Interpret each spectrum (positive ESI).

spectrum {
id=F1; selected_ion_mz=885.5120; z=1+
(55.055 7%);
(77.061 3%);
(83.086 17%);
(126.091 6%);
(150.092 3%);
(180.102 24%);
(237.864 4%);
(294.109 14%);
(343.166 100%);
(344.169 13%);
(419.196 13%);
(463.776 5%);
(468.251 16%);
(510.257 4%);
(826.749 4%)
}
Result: Low-mass fragments fit 83.086 C6H11+, 55.055 C4H7+. No formula scored well. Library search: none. Elutes at 3.8 min.

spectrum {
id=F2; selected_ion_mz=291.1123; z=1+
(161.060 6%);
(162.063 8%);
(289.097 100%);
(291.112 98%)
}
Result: Ranked ion formulas (unconfirmed): C10H19N4O4S+, score 0.09. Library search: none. Elutes at 3.7 min.

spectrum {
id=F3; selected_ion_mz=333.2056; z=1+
(81.070 22%) (C6H9+);
(91.054 48%) (C7H7+);
(95.086 31%) (C7H11+);
(107.086 37%) (C8H11+);
(109.101 26%) (C8H13+);
(119.086 24%) (C9H11+);
(121.101 27%);
(133.101 29%) (C10H13+);
(135.117 22%) (C10H15+);
(147.117 26%) (C11H15+);
(149.133 33%) (C11H17+);
(241.195 29%) (C18H25+ (C2H4O4 lost));
(251.179 35%) (C19H23+ (CH6O4 lost));
(269.190 100%) (C19H25O+ (CH2O2 + H2O lost));
(270.193 26%);
(287.200 67%) (C19H27O2+ (CH2O2 lost));
(315.196 69%) (C20H27O3+ (H2O lost));
(333.206 58%) (precursor)
}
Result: C20H29O4+; most likely C20H28O4 as [M+H]+. No structure assigned. Elutes at 3.8 min.

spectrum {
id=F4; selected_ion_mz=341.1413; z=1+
(93.070 5%) (C7H9+);
(99.044 11%) (C5H7O2+);
(107.085 4%) (C8H11+);
(133.101 7%) (C10H13+);
(147.080 4%) (C10H11O+);
(148.088 7%);
(180.102 6%);
(199.112 11%) (C14H15O+);
(201.128 4%);
(210.113 5%);
(215.143 9%) (C15H19O+);
(225.128 4%) (C16H17O+);
(227.074 25%) (C11H15O3S+);
(243.138 96%) (C16H19O2+ (CH6O3S lost));
(244.141 19%);
(261.148 100%) (C16H21O3+ (CH4O2S lost));
(262.152 19%);
(341.139 12%) (precursor)
}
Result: Tentative composition C17H25O5S+. This ion alone may not settle the call. Elutes at 3.8 min.

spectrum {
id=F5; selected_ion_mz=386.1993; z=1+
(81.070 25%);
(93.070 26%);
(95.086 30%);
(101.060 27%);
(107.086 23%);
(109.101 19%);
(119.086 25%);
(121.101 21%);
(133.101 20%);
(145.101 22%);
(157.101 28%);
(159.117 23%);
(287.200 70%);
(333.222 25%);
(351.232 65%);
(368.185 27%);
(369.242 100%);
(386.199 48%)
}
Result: Low-mass fragments fit 159.117 C12H15+, 157.101 C12H13+, 145.101 C11H13+, 133.101 C10H13+, 119.086 C9H11+, 109.101 C8H13+, 107.086 C8H11+, 95.086 C7H11+, 93.070 C7H9+, 81.070 C6H9+. No formula scored well. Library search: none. Elutes at 3.8 min.

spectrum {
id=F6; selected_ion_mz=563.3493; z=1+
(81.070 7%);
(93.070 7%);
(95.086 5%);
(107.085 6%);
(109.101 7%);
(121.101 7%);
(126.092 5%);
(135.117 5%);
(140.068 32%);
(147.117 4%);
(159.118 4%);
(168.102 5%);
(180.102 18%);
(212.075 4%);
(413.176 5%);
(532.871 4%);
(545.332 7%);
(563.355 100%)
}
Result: Low-mass fragments fit 159.118 C12H15+, 147.117 C11H15+, 135.117 C10H15+, 126.092 C7H12NO+, 109.101 C8H13+, 107.085 C8H11+, 95.086 C7H11+, 93.070 C7H9+, 81.070 C6H9+. No formula scored well. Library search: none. Elutes at 3.8 min.

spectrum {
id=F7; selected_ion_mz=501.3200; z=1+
(81.070 7%) (C6H9+);
(93.070 11%) (C7H9+);
(95.085 12%) (C7H11+);
(107.086 12%) (C8H11+);
(109.101 11%) (C8H13+);
(119.086 8%) (C9H11+);
(121.101 14%);
(126.092 7%);
(133.101 8%) (C10H13+);
(135.117 8%) (C10H15+);
(145.102 7%) (C11H13+);
(147.117 8%) (C11H15+);
(159.117 11%) (C12H15+);
(180.102 17%);
(277.118 8%);
(375.155 7%);
(429.297 8%) (C27H41O4+ (C3H4O2 lost));
(501.323 100%) (precursor)
}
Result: Tentative composition C30H45O6+. This scan alone may not settle the call. Elutes at 3.7 min.

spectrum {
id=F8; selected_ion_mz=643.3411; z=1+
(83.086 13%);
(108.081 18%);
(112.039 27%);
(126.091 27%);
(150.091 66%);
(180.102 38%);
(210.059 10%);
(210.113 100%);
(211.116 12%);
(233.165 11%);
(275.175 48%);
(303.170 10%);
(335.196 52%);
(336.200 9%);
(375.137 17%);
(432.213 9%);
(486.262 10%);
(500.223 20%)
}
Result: Low-mass fragments fit 112.039 C5H6NO2+, 108.081 C7H10N+, 83.086 C6H11+. No formula scored well. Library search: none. Elutes at 3.8 min.

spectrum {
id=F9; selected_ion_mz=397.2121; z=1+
(55.055 4%);
(83.086 7%) (C6H11+);
(126.091 11%) (C7H12NO+);
(272.128 100%) (C16H18NO3+);
(273.131 18%);
(397.213 6%) (precursor)
}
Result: Tentative composition C23H29N2O4+. Elutes at 3.8 min.

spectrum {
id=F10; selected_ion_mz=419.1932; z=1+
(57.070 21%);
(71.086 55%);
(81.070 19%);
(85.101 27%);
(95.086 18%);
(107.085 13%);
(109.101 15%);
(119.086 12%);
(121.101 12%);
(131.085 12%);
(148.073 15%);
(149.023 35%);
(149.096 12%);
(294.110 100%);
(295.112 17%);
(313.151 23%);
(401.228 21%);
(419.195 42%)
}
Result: Low-mass fragments fit 131.085 C10H11+, 119.086 C9H11+, 109.101 C8H13+, 107.085 C8H11+, 95.086 C7H11+, 85.101 C6H13+, 81.070 C6H9+, 71.086 C5H11+, 57.070 C4H9+. No formula scored well. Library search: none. Elutes at 3.9 min.

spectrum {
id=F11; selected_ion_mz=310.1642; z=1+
(179.070 12%) (C10H11O3+);
(275.128 100%) (C16H19O4+ (H2O + NH3 lost));
(276.131 21%);
(293.138 5%) (C16H21O5+ (NH3 lost))
}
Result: Tentative composition C16H24NO5+. Elutes at 3.8 min.

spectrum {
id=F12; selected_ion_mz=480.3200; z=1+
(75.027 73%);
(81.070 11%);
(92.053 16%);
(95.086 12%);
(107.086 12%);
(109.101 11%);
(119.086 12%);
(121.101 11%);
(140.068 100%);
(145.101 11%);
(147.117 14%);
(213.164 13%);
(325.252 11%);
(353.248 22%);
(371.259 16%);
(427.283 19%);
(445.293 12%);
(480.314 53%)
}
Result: Low-mass fragments fit 147.117 C11H15+, 145.101 C11H13+, 119.086 C9H11+, 109.101 C8H13+, 107.086 C8H11+, 95.086 C7H11+, 81.070 C6H9+. No formula scored well. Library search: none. Elutes at 3.8 min.

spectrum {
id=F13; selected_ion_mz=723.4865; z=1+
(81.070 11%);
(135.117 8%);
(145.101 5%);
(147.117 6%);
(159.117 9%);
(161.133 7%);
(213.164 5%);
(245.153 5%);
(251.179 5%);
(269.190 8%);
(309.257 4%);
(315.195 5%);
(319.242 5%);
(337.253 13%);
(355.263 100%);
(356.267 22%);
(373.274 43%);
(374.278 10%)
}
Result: Low-mass fragments fit 161.133 C12H17+, 159.117 C12H15+, 147.117 C11H15+, 135.117 C10H15+, 81.070 C6H9+. No formula scored well. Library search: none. Elutes at 3.8 min.

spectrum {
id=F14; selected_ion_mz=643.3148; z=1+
(83.086 19%) (C6H11+);
(126.091 37%) (C7H12NO+);
(150.091 100%) (C9H12NO+);
(164.053 13%) (C9H10NS+);
(164.071 14%) (C9H10NO2+);
(166.068 25%) (C9H12NS+);
(168.048 17%) (C8H10NOS+);
(180.102 28%) (C10H14NO2+);
(182.064 13%) (C9H12NOS+);
(210.058 25%) (C10H12NO2S+);
(233.165 13%) (C14H21N2O+);
(275.175 97%) (C16H23N2O2+);
(276.178 15%);
(303.170 14%) (C17H23N2O3+);
(335.142 26%);
(375.137 39%) (C19H23N2O4S+);
(500.221 54%) (C26H34N3O5S+);
(501.224 17%)
}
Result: C33H47N4O7S+; most likely C33H46N4O7S as [M+H]+. No structure assigned. Elutes at 3.8 min.

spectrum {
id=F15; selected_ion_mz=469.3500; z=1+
(81.070 67%) (C6H9+);
(95.086 80%) (C7H11+);
(107.086 59%) (C8H11+);
(109.101 94%) (C8H13+);
(119.085 51%) (C9H11+);
(121.101 63%);
(133.101 54%) (C10H13+);
(145.101 55%) (C11H13+);
(147.117 45%) (C11H15+);
(157.101 39%) (C12H13+);
(159.117 58%) (C12H15+);
(199.148 66%) (C15H19+);
(253.195 41%) (C19H25+);
(323.236 71%);
(341.249 56%);
(379.300 74%) (C27H39O+ (H10O5 lost));
(397.310 100%) (C27H41O2+ (H8O4 lost));
(415.322 71%) (C27H43O3+ (3 H2O lost))
}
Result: C27H49O6+; most likely C27H48O6 as [M+H]+. No structure assigned. Likely class: Steroids and steroid derivatives. Elutes at 3.8 min.

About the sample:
Species: Rattus norvegicus
Mass spectrometer: Q Exactive
This injection: material: feces
Data set: ONR RatStudy
